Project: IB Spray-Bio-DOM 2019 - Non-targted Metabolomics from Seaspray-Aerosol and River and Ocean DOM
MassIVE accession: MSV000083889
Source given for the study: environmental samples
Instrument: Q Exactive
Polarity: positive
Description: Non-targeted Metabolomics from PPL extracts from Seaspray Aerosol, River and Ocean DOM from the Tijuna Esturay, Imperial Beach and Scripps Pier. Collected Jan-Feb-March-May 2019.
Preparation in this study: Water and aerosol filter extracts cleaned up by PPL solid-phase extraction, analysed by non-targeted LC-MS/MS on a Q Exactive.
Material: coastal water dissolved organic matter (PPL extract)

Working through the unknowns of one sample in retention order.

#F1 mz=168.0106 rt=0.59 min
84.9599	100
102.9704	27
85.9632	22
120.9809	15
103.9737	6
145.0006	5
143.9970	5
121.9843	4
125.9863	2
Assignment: Reads as inorganic or metal-containing ion. (p = 0.80)

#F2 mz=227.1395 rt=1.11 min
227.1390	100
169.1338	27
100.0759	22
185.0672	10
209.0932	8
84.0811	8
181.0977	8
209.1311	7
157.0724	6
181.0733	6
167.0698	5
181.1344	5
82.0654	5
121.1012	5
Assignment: Tentative composition C11H19N2O3+. (p = 0.78).
Peak formulas, by exact mass: 227.1390: C11H19N2O3+ precursor | 181.1344: C10H17N2O+ loss of CH2O2 | 181.0977: C9H13N2O2+ loss of C2H6O | 181.0733: C9H11NO3+• | 169.1338: C9H17N2O+ loss of C2H2O2 | 167.0698: C9H11O3+ loss of C2H8N2 | 121.1012: C9H13+ | 100.0759: C5H10NO+ | 84.0811: C5H10N+ | 82.0654: C5H8N+

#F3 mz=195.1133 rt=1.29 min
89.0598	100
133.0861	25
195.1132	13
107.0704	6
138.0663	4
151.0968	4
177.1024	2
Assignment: Ion C10H15N2O2+, likely [M+H]+ of C10H14N2O2; structure open. (p = 0.79).
Candidates for C10H14N2O2 [M+H]+, with the chance of each: O=C1C2CCCN2C(=O)C2CCCN12: 0.06 | Laccarin, CC(O)=C1C(O)=NC2C1=NCCC2C: 0.04 | not listed: 0.90

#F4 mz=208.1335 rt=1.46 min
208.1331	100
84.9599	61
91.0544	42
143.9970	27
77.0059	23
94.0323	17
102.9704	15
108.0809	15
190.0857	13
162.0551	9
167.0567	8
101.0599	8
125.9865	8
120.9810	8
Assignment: Composition C12H18NO2+; not identified further.

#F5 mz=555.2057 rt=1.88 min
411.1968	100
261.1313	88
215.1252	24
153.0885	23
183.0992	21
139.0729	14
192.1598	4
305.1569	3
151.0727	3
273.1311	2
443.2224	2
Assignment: No annotation.

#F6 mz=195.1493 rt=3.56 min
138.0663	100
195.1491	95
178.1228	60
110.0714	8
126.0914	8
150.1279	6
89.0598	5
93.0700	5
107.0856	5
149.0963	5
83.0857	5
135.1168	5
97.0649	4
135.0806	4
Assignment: Tentative composition C11H19N2O+.

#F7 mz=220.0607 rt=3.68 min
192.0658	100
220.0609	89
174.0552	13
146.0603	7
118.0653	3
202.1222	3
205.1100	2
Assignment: Tentatively 4-hydroxy-8-methoxyquinoline-2-carboxylic acid, COc1cccc2c(O)cc(C(=O)O)nc12 (C11H9NO4, [M+H]+). (p = 0.56).
Peak formulas, by exact mass: 220.0609: C11H10NO4+ precursor | 192.0658: C10H10NO3+ loss of CO | 174.0552: C10H8NO2+ loss of CH2O2 | 146.0603: C9H8NO+ loss of C2H2O3
Candidates for C11H9NO4 [M+H]+, with the chance of each: 4-hydroxy-8-methoxyquinoline-2-carboxylic acid, COc1cccc2c(O)cc(C(=O)O)nc12: 0.56 | not listed: 0.44

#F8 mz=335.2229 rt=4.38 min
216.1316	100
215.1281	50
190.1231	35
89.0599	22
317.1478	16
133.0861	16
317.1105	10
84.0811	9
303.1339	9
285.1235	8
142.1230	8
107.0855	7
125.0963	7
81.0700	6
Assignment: Tentative composition C20H31O4+. A better scan would help confirm this.

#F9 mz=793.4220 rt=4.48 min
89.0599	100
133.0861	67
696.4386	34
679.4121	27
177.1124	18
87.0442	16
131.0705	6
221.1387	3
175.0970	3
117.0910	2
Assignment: Fragments with one fitting formula: 131.0705 C6H11O3+, 89.0599 C4H9O2+, 87.0442 C4H7O2+.

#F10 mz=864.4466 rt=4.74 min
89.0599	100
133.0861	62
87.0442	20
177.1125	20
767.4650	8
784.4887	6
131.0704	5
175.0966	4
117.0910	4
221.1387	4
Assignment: Fragments with one fitting formula: 89.0599 C4H9O2+, 87.0442 C4H7O2+.

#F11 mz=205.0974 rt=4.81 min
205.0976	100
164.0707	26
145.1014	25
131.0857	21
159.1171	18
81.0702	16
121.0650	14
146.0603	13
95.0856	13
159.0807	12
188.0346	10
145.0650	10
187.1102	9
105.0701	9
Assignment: Tentative composition C11H13N2O2+. (p = 0.90).
Peak formulas, by exact mass: 205.0976: C11H13N2O2+ precursor | 164.0707: C9H10NO2+ loss of C2H3N | 146.0603: C9H8NO+ loss of C2H5NO | 145.0650: C10H9O+ loss of CH4N2O | 131.0857: C10H11+ loss of CH2N2O2 | 121.0650: C8H9O+ loss of C3H4N2O | 105.0701: C8H9+ | 95.0856: C7H11+ | 81.0702: C6H9+

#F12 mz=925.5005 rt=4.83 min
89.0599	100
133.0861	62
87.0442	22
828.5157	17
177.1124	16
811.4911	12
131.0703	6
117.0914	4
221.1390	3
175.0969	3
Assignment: Fragments with one fitting formula: 131.0703 C6H11O3+, 89.0599 C4H9O2+, 87.0442 C4H7O2+.

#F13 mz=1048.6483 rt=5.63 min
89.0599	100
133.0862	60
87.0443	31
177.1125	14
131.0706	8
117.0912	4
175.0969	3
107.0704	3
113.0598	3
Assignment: Tentatively OCCOCCOCCOCCOCCOCCOCCOCCOCCOCCOCCOCCOCCOCCOCCOCCOCCOCCOCCOCCOCCOCCOCCO (C46H94O24, [M+NH4]+). (p = 0.67).
Peak formulas, by exact mass: 177.1125: C8H17O4+ | 131.0706: C6H11O3+ | 89.0599: C4H9O2+ | 87.0443: C4H7O2+
Candidates for C46H94O24 [M+NH4]+, with the chance of each: OCCOCCOCCOCCOCCOCCOCCOCCOCCOCCOCCOCCOCCOCCOCCOCCOCCOCCOCCOCCOCCOCCOCCO: 0.67 | not listed: 0.33

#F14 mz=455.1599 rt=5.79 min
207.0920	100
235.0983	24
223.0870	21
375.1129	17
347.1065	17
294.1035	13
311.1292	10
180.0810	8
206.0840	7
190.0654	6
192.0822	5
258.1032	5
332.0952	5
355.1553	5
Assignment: Ion C22H24ClN6O3+, likely [M+H]+ of C22H23ClN6O3; structure open. (p = 0.85).
Peak formulas, by exact mass: 375.1129: C20H16ClN6+ loss of C2H8O3 | 355.1553: C22H19N4O+ | 347.1065: C20H16ClN4+ | 332.0952: C20H15ClN3+ | 311.1292: C20H15N4+ | 294.1035: C20H12N3+ | 258.1032: C17H12N3+ | 235.0983: C14H11N4+ | 223.0870: C14H11N2O+ | 207.0920: C14H11N2+ | 190.0654: C14H8N+ | 180.0810: C13H10N+
Candidates for C22H23ClN6O3 [M+H]+, with the chance of each: CC(O)CC(O)c1nc(Cl)c(CO)n1Cc1ccc(-c2ccccc2-c2nn[nH]n2)cc1 (in silico): 0.17 | not listed: 0.83

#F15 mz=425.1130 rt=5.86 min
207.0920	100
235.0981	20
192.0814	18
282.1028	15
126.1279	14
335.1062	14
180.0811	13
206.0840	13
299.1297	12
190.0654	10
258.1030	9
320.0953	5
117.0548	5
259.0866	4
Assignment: Tentative formulas, best first: C17H21N4O7S+ (100% of fragment height). The first would be C17H20N4O7S as [M+H]+. Assuming C17H21N4O7S+: main product ions: 335.1062 C16H19N2O4S+, 320.0953 C16H18NO4S+, 259.0866 C9H15N4O3S+, 235.0981 C14H11N4+, 192.0814 C14H10N+, 126.1279 C8H16N+, 117.0548 C5H9O3+.

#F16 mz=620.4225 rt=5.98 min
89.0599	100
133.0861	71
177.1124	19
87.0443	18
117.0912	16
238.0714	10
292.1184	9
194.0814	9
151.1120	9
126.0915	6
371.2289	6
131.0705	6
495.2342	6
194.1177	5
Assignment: Tentatively OCCOCCOCCOCCOCCOCCCCOCCCCOCCOCCOCCOCCOCCO or a related isomer (C28H58O13, [M+NH4]+). Likely class: Organooxygen compounds. (p = 0.51).
Peak formulas, by exact mass: 371.2289: C16H35O9+ | 292.1184: C15H18NO5+ | 238.0714: C11H12NO5+ | 194.1177: C11H16NO2+ | 194.0814: C10H12NO3+ | 177.1124: C8H17O4+ | 151.1120: C10H15O+ | 131.0705: C6H11O3+ | 117.0912: C6H13O2+ | 89.0599: C4H9O2+ | 87.0443: C4H7O2+

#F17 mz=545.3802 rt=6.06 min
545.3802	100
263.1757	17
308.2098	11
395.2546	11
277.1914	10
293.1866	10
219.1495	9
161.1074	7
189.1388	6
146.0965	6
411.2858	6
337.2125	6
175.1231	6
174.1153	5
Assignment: Fragments with one fitting formula: 161.1074 C10H13N2+, 146.0965 C10H12N+.

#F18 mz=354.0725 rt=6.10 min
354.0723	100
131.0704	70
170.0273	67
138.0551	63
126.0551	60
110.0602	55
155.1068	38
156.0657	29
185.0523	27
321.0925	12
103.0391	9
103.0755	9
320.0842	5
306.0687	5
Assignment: Likely 4'-O-Demethyl pantoprazole sulfide, COc1c(CSc2nc3ccc(OC(F)F)cc3[nH]2)[nH]ccc1=O or a close isomer (C15H13F2N3O3S, [M+H]+). (p = 0.85).
Peak formulas, by exact mass: 354.0723: C15H14F2N3O3S+ precursor | 321.0925: C15H13F2N3O3+• | 320.0842: C15H12F2N3O3+ loss of H2S | 306.0687: C14H10F2N3O3+ loss of CH4S | 185.0523: C8H7F2N2O+ | 170.0273: C7H8NO2S+ | 138.0551: C7H8NO2+ | 131.0704: C6H11O3+ | 126.0551: C6H8NO2+ | 110.0602: C6H8NO+ | 103.0755: C5H11O2+ | 103.0391: C4H7O3+
Candidates for C15H13F2N3O3S [M+H]+, with the chance of each: 4'-O-Demethyl pantoprazole sulfide, COc1c(CSc2nc3ccc(OC(F)F)cc3[nH]2)[nH]ccc1=O: 0.38 | not listed: 0.62

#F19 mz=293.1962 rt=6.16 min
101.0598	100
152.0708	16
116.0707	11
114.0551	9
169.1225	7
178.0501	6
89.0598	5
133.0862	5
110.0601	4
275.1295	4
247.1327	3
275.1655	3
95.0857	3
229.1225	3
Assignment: Ion C14H29O6+, likely [M+H]+ of C14H28O6; structure open. A better scan would help confirm this. (p = 0.92).
Peak formulas, by exact mass: 101.0598: C5H9O2+ | 89.0598: C4H9O2+

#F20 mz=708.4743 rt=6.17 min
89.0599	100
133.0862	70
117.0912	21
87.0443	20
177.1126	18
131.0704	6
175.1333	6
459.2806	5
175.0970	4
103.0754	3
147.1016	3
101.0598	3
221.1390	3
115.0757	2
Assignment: Ion C32H70NO15+, likely [M+NH4]+ of C32H66O15; structure open. (p = 0.84).
Peak formulas, by exact mass: 459.2806: C20H43O11+ | 177.1126: C8H17O4+ | 175.1333: C9H19O3+ | 175.0970: C8H15O4+ | 131.0704: C6H11O3+ | 117.0912: C6H13O2+ | 89.0599: C4H9O2+ | 87.0443: C4H7O2+

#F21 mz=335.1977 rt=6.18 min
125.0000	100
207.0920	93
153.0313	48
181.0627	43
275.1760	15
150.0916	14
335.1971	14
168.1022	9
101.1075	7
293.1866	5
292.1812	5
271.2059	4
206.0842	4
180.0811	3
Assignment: Precursor loses C2H4O2 to 275.1760. Fragments with one fitting formula: 168.1022 C9H14NO2+, 150.0916 C9H12NO+, 101.1075 C5H13N2+.

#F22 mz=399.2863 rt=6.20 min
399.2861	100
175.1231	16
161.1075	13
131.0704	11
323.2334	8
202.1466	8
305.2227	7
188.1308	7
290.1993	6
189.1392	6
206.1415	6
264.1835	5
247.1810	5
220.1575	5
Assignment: Fragments with one fitting formula: 161.1075 C10H13N2+, 131.0704 C6H11O3+. Tentative formulas, best first: C21H39N2O5+ (82% of fragment height).

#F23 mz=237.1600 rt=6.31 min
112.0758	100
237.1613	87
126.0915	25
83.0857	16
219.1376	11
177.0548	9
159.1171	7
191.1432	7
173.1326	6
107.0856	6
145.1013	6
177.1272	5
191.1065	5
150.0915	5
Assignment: Tentative composition C13H21N2O2+. (p = 0.65).
Peak formulas, by exact mass: 237.1613: C13H21N2O2+ precursor | 191.1065: C12H15O2+ loss of CH6N2 | 177.1272: C12H17O+ loss of CH4N2O | 159.1171: C12H15+ loss of CH6N2O2 | 150.0915: C9H12NO+ loss of C4H9NO | 145.1013: C11H13+ loss of C2H8N2O2 | 126.0915: C7H12NO+ | 112.0758: C6H10NO+ | 107.0856: C8H11+ | 83.0857: C6H11+

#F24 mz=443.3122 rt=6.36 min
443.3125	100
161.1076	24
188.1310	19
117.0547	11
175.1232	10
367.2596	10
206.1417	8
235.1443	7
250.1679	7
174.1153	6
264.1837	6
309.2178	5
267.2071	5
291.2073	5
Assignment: Tentative formulas, best first: C23H43N2O6+ (88% of fragment height). Assuming C23H43N2O6+: peaks explained: 367.2596 C20H35N2O4+, 309.2178 C17H29N2O3+, 267.2071 C15H27N2O2+, 235.1443 C13H19N2O2+, 175.1232 C11H15N2+, 161.1076 C10H13N2+, 117.0547 C5H9O3+.

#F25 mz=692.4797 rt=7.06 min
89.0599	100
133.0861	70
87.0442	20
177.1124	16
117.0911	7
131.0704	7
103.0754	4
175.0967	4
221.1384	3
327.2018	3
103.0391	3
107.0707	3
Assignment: Tentative composition C32H70NO14+. Likely class: Organooxygen compounds. (p = 0.67).
Peak formulas, by exact mass: 177.1124: C8H17O4+ | 131.0704: C6H11O3+ | 117.0911: C6H13O2+ | 103.0754: C5H11O2+ | 89.0599: C4H9O2+ | 87.0442: C4H7O2+
Candidates for C32H66O14 [M+NH4]+, with the chance of each: CC(CO)OCC(C)OCC(C)OCC(C)OCC(C)OCC(C)OCCOCCOCCOCCOCCOCCOCCO (in silico): 0.10 | not listed: 0.90

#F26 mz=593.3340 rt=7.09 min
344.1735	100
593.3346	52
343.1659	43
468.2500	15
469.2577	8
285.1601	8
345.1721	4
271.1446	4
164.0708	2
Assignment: Ion C33H45N4O6+, likely [M+H]+ of C33H44N4O6; structure open. Likely class: Tetrapyrroles and derivatives. (p = 0.74).
Peak formulas, by exact mass: 593.3346: C33H45N4O6+ precursor | 468.2500: C26H34N3O5+ | 344.1735: C19H24N2O4+• | 343.1659: C19H23N2O4+ | 285.1601: C17H21N2O2+
Candidates for C33H44N4O6 [M+H]+, with the chance of each: CCC1=C(C)C(Cc2[nH]c(C=C3N=C(CC4NC(=O)C(C)C4CC)C(C)=C3CCC(=O)O)c(CCC(=O)O)c2C)NC1=O (in silico): 0.16 | not listed: 0.84

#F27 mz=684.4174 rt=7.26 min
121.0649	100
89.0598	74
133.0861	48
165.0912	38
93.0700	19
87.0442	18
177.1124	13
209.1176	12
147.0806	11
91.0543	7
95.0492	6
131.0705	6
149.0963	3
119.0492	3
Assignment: Tentatively OCCOCCOCCOCCOCCOCCOCCOCCOCCOCCOCCOCCOCCOc1ccccc1 (C32H58O14, [M+NH4]+). (p = 0.61).
Peak formulas, by exact mass: 209.1176: C12H17O3+ | 177.1124: C8H17O4+ | 165.0912: C10H13O2+ | 147.0806: C10H11O+ | 131.0705: C6H11O3+ | 121.0649: C8H9O+ | 95.0492: C6H7O+ | 93.0700: C7H9+ | 91.0543: C7H7+ | 89.0598: C4H9O2+ | 87.0442: C4H7O2+
Candidates for C32H58O14 [M+NH4]+, with the chance of each: OCCOCCOCCOCCOCCOCCOCCOCCOCCOCCOCCOCCOCCOc1ccccc1: 0.61 | not listed: 0.39

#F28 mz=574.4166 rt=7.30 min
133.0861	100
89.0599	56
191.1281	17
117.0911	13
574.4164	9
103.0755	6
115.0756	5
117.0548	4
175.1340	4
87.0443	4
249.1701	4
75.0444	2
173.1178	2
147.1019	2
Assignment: Ion C27H60NO11+, likely [M+NH4]+ of C27H56O11; structure open. (p = 0.87).
Peak formulas, by exact mass: 574.4164: C27H60NO11+ precursor | 191.1281: C9H19O4+ | 117.0911: C6H13O2+ | 117.0548: C5H9O3+ | 115.0756: C6H11O2+ | 103.0755: C5H11O2+ | 89.0599: C4H9O2+
Candidates for C27H56O11 [M+NH4]+, with the chance of each: CC(CO)OCC(C)OCC(C)OCC(C)OCC(C)OCC(C)OCC(C)OCCOCCOCCO (in silico): 0.14 | not listed: 0.86

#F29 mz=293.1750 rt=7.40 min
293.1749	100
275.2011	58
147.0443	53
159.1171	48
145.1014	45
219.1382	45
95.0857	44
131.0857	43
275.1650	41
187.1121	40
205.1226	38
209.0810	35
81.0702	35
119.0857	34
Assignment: Composition C17H25O4+; not identified further. (p = 1.00).
Peak formulas, by exact mass: 293.1749: C17H25O4+ precursor | 275.1650: C17H23O3+ loss of H2O | 219.1382: C14H19O2+ loss of C3H6O2 | 209.0810: C11H13O4+ loss of C6H12 | 205.1226: C13H17O2+ loss of C4H8O2 | 187.1121: C13H15O+ | 159.1171: C12H15+ | 147.0443: C9H7O2+ | 145.1014: C11H13+ | 131.0857: C10H11+ | 119.0857: C9H11+ | 95.0857: C7H11+ | 81.0702: C6H9+
